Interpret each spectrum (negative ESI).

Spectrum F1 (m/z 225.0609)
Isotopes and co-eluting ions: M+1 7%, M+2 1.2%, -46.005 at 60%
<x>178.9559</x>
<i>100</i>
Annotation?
Ion formula probably C7H13O8-. This scan alone may not settle the call. Some main peaks are unassigned, so the spectrum may be mixed. Retention time: 25.6 min. Collision energy 35.

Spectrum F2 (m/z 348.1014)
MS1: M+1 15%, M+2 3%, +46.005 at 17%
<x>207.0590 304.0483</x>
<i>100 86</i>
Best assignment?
[M-H]- of C16H19N3O4S; a weak lead is Ampicillin, CC1(C)SC2C(NC(=O)C(N)c3ccccc3)C(=O)N2C1C(=O)O or something close to it. This scan alone may not settle the call. Retention time: 25.7 min. Collision energy 35.
Candidates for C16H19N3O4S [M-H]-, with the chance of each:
  Ampicillin, CC1(C)SC2C(NC(=O)C(N)c3ccccc3)C(=O)N2C1C(=O)O (68%)
  Penicillin T, CC1(C)SC2C(NC(=O)Cc3ccc(N)cc3)C(=O)N2C1C(=O)O (3%)
  other (29%)
Peak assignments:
  207.0590 = C10H11N2OS-

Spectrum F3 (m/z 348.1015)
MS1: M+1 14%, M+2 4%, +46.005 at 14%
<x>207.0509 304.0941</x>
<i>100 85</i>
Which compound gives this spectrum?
Ion formula probably C16H18N3O4S-. This scan alone may not settle the call. Some main peaks are unassigned, so the spectrum may be mixed. Retention time: 25.8 min. Collision energy 35.

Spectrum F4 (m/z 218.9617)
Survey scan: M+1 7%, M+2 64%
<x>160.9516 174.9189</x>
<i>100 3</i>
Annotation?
The ion is C8H5Cl2O3-. This scan alone may not settle the call. Some main peaks are unassigned, so the spectrum may be mixed. Retention time: 25.8 min. Collision energy 35.

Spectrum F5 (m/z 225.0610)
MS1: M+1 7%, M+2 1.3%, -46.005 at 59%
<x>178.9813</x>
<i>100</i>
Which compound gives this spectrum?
Ion formula probably C7H13O8-. This scan alone may not settle the call. Some main peaks are unassigned, so the spectrum may be mixed. Retention time: 25.7 min. Collision energy 35.

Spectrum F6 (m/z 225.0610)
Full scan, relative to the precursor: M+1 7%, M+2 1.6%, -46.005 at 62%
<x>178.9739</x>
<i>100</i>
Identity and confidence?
Ion formula probably C7H13O8-. This scan alone may not settle the call. Some main peaks are unassigned, so the spectrum may be mixed. Retention time: 25.8 min. Collision energy 35.

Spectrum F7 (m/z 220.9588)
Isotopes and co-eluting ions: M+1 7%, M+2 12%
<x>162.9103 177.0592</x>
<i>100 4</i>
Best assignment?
Ion formula probably C8H5Cl2O3-. The selected precursor is its M+2 isotope peak. Retention time: 25.8 min. Collision energy 35.

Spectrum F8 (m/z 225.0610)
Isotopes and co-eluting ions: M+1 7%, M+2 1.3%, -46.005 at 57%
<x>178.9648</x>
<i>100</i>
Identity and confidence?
Ion formula probably C7H13O8-. This scan alone may not settle the call. Some main peaks are unassigned, so the spectrum may be mixed. Retention time: 25.9 min. Collision energy 35.

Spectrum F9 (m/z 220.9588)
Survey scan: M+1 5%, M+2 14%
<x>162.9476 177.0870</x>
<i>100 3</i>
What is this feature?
The ion is C8H5Cl2O3-. The selected precursor is its M+2 isotope peak. Retention time: 25.8 min. Collision energy 35.

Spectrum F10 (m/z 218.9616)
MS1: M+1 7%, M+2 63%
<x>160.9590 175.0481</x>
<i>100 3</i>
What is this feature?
The ion is C8H5Cl2O3-. Some main peaks are unassigned, so the spectrum may be mixed. Retention time: 25.7 min. Collision energy 35.

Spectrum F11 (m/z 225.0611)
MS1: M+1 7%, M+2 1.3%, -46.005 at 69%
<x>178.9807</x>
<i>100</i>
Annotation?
Ion formula probably C7H13O8-. This scan alone may not settle the call. Some main peaks are unassigned, so the spectrum may be mixed. Retention time: 25.8 min. Collision energy 35.

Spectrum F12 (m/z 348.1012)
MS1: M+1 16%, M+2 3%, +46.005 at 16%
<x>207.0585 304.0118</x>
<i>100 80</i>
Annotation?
[M-H]- of C16H19N3O4S; a weak lead is Ampicillin, CC1(C)SC2C(NC(=O)C(N)c3ccccc3)C(=O)N2C1C(=O)O or something close to it. This scan alone may not settle the call. Retention time: 25.7 min. Collision energy 35.
Candidates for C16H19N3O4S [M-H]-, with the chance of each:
  Ampicillin, CC1(C)SC2C(NC(=O)C(N)c3ccccc3)C(=O)N2C1C(=O)O (68%)
  Penicillin T, CC1(C)SC2C(NC(=O)Cc3ccc(N)cc3)C(=O)N2C1C(=O)O (3%)
  other (29%)
Peak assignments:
  207.0585 = C10H11N2OS-

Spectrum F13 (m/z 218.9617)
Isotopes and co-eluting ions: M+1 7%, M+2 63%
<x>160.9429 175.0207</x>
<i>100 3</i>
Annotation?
The ion is C8H5Cl2O3-. This scan alone may not settle the call. Some main peaks are unassigned, so the spectrum may be mixed. Retention time: 25.7 min. Collision energy 35.

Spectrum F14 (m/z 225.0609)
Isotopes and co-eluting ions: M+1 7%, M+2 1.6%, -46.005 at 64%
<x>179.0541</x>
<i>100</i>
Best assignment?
Ion formula probably C7H13O8-. This scan alone may not settle the call. Retention time: 25.7 min. Collision energy 35.

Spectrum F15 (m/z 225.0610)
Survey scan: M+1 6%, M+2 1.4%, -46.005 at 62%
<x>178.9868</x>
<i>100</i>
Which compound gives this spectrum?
Ion formula probably C7H13O8-. This scan alone may not settle the call. Some main peaks are unassigned, so the spectrum may be mixed. Retention time: 25.8 min. Collision energy 35.

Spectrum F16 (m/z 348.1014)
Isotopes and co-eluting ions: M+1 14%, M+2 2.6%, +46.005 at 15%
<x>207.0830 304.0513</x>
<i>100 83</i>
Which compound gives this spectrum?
[M-H]- of C16H19N3O4S; a weak lead is Ampicillin, CC1(C)SC2C(NC(=O)C(N)c3ccccc3)C(=O)N2C1C(=O)O or something close to it. This scan alone may not settle the call. Retention time: 25.8 min. Collision energy 35.
Candidates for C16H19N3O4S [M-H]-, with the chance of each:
  Ampicillin, CC1(C)SC2C(NC(=O)C(N)c3ccccc3)C(=O)N2C1C(=O)O (68%)
  Penicillin T, CC1(C)SC2C(NC(=O)Cc3ccc(N)cc3)C(=O)N2C1C(=O)O (3%)
  other (29%)

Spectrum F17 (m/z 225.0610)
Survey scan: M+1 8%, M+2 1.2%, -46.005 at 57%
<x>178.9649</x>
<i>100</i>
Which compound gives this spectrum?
Ion formula probably C7H13O8-. This scan alone may not settle the call. Some main peaks are unassigned, so the spectrum may be mixed. Retention time: 25.9 min. Collision energy 35.

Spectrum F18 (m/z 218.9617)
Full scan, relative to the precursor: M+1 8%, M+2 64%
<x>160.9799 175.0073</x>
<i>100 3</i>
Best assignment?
Ion formula probably C8H5Cl2O3-. Some main peaks are unassigned, so the spectrum may be mixed. Retention time: 25.8 min. Collision energy 35.

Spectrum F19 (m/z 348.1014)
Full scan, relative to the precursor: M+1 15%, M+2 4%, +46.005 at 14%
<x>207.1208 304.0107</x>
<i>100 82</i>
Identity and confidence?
Ion formula probably C16H18N3O4S-. This scan alone may not settle the call. Some main peaks are unassigned, so the spectrum may be mixed. Retention time: 25.8 min. Collision energy 35.

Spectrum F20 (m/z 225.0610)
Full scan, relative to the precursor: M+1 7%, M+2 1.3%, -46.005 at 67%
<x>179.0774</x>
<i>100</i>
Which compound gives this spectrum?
Ion formula probably C7H13O8-. This scan alone may not settle the call. Some main peaks are unassigned, so the spectrum may be mixed. Retention time: 25.9 min. Collision energy 35.

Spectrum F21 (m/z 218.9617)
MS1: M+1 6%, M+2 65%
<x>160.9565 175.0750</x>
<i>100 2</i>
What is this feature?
The ion is C8H5Cl2O3-. Retention time: 25.8 min. Collision energy 35.
Peak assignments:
  160.9565 = C6H3Cl2O-

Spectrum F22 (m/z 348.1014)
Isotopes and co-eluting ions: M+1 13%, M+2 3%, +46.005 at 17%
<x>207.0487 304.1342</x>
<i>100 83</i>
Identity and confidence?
[M-H]- of C16H19N3O4S; a weak lead is Ampicillin, CC1(C)SC2C(NC(=O)C(N)c3ccccc3)C(=O)N2C1C(=O)O or something close to it. This scan alone may not settle the call. Retention time: 25.9 min. Collision energy 35.
Candidates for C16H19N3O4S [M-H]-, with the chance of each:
  Ampicillin, CC1(C)SC2C(NC(=O)C(N)c3ccccc3)C(=O)N2C1C(=O)O (68%)
  Penicillin T, CC1(C)SC2C(NC(=O)Cc3ccc(N)cc3)C(=O)N2C1C(=O)O (3%)
  other (29%)
Peak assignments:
  207.0487 = C11H11O2S-

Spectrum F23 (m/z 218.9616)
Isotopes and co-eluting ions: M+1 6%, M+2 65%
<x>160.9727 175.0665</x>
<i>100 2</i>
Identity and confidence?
Ion formula probably C8H5Cl2O3-. This scan alone may not settle the call. Some main peaks are unassigned, so the spectrum may be mixed. Retention time: 25.7 min. Collision energy 35.

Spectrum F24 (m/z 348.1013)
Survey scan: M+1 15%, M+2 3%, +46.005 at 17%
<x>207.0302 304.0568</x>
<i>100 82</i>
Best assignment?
[M-H]- of C16H19N3O4S; a weak lead is Ampicillin, CC1(C)SC2C(NC(=O)C(N)c3ccccc3)C(=O)N2C1C(=O)O or something close to it. This scan alone may not settle the call. Retention time: 25.7 min. Collision energy 35.
Candidates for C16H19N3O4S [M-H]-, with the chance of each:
  Ampicillin, CC1(C)SC2C(NC(=O)C(N)c3ccccc3)C(=O)N2C1C(=O)O (68%)
  Penicillin T, CC1(C)SC2C(NC(=O)Cc3ccc(N)cc3)C(=O)N2C1C(=O)O (3%)
  other (29%)

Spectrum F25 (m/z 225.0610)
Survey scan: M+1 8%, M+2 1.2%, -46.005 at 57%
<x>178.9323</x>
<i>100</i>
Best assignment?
Ion formula probably C7H13O8-. This scan alone may not settle the call. Some main peaks are unassigned, so the spectrum may be mixed. Retention time: 25.7 min. Collision energy 35.

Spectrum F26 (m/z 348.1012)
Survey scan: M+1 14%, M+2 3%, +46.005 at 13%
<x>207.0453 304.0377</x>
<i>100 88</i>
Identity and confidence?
[M-H]- of C16H19N3O4S; a weak lead is Ampicillin, CC1(C)SC2C(NC(=O)C(N)c3ccccc3)C(=O)N2C1C(=O)O or something close to it. This scan alone may not settle the call. Retention time: 25.7 min. Collision energy 35.
Candidates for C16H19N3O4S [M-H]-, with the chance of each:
  Ampicillin, CC1(C)SC2C(NC(=O)C(N)c3ccccc3)C(=O)N2C1C(=O)O (68%)
  Penicillin T, CC1(C)SC2C(NC(=O)Cc3ccc(N)cc3)C(=O)N2C1C(=O)O (3%)
  other (29%)
Peak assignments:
  304.0377 = C13H10N3O4S-

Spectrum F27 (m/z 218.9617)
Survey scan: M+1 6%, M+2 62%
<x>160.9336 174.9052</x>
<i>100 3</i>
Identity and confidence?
The ion is C8H5Cl2O3-. This scan alone may not settle the call. Some main peaks are unassigned, so the spectrum may be mixed. Retention time: 25.9 min. Collision energy 35.

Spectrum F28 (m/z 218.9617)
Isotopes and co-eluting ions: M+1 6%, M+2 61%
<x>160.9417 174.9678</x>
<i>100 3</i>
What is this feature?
The ion is C8H5Cl2O3-. This scan alone may not settle the call. Some main peaks are unassigned, so the spectrum may be mixed. Retention time: 25.8 min. Collision energy 35.

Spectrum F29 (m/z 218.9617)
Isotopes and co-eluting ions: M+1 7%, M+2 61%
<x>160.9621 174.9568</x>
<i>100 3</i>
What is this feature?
The ion is C8H5Cl2O3-. This scan alone may not settle the call. Some main peaks are unassigned, so the spectrum may be mixed. Retention time: 25.9 min. Collision energy 35.

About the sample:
Listed for the study as a whole: Jatropha curcas, blank sample
Instrument: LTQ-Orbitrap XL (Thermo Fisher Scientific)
This injection: dev stage: stage 3; organism: Jatropha curcas; isolate: KDRI2022_SE15_JC0003; tissue: fruit
Dataset: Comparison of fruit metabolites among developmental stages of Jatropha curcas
